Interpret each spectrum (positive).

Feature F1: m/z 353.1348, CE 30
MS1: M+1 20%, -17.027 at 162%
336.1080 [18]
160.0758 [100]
[M+H]+ of C16H20N2O7; a weak lead is Serotonin glucuronide, NCCc1c[nH]c2ccc(OC3OC(C(=O)O)C(O)C(O)C3O)cc12 or something close to it. (p = 0.65). It comes off at 102 s.
Structure candidates for C16H20N2O7 [M+H]+, most likely first: 0.22 Serotonin glucuronide, NCCc1c[nH]c2ccc(OC3OC(C(=O)O)C(O)C(O)C3O)cc12; 0.78 something else
Peak assignments: m/z 336.1080 C16H18NO7+ loss of NH3; m/z 160.0758 C10H10NO+ loss of C6H11NO6

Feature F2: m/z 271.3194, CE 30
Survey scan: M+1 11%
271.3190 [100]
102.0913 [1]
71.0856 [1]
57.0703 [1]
The ion is C18H40N+. Class: Organonitrogen compounds. The selected precursor is its M+1 isotope peak. (p = 0.97). It comes off at 98 s.

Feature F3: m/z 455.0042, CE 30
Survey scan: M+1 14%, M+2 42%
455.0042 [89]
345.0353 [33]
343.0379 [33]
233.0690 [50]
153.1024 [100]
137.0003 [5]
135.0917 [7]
By mass alone: 153.1024 C8H13N2O+, 135.0917 C8H11N2+. No confident formula. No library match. It comes off at 111 s.

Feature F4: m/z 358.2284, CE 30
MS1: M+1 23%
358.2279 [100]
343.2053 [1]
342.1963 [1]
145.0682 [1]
Tentative composition C24H28N3+. (p = 0.89). It comes off at 107 s.
Structure candidates for C24H28N3 [M]+, most likely first: 0.30 CNc1ccc(C(=C2C=CC(=[N+](C)C)C=C2)c2ccc(N(C)C)cc2)cc1; 0.70 something else
Peak assignments: m/z 358.2279 C24H28N3+ precursor; m/z 343.2053 C23H25N3+•; m/z 342.1963 C23H24N3+ loss of CH4

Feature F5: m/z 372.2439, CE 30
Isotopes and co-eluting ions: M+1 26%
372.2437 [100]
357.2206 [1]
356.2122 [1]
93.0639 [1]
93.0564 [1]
Tentative composition C25H30N3+. It comes off at 101 s.

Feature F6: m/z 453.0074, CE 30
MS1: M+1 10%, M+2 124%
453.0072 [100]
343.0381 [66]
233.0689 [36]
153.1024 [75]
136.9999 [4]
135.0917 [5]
By mass alone: 153.1024 C8H13N2O+, 135.0917 C8H11N2+. No confident formula. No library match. It comes off at 112 s.

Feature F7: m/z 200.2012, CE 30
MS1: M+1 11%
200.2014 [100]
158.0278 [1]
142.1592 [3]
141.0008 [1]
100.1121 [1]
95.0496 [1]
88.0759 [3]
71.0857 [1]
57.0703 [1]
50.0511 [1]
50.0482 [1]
Ion C12H26NO+, likely [M+H]+ of C12H25NO; structure open. (p = 0.85). It comes off at 114 s.
Peak assignments: m/z 200.2014 C12H26NO+ precursor; m/z 142.1592 C9H20N+ loss of C3H6O; m/z 100.1121 C6H14N+ loss of C6H12O; m/z 88.0759 C4H10NO+ loss of C8H16; m/z 71.0857 C5H11+ loss of C7H15NO; m/z 57.0703 C4H9+ loss of C8H17NO

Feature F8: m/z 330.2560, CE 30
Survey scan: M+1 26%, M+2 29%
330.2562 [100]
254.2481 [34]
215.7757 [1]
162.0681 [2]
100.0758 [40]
By mass alone: 100.0758 C5H10NO+. Ranked ion formulas (unconfirmed): C19H37ClNO+ (score 0.17, explains 92%). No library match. It comes off at 97 s.

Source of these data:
Source: Arabidopsis thaliana
Acquired on: Thermo Q Exactive HF hybrid Orbitrap
Sample: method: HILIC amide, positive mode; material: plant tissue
Dataset: Arabidopsis Nit1 knockout metabolomics
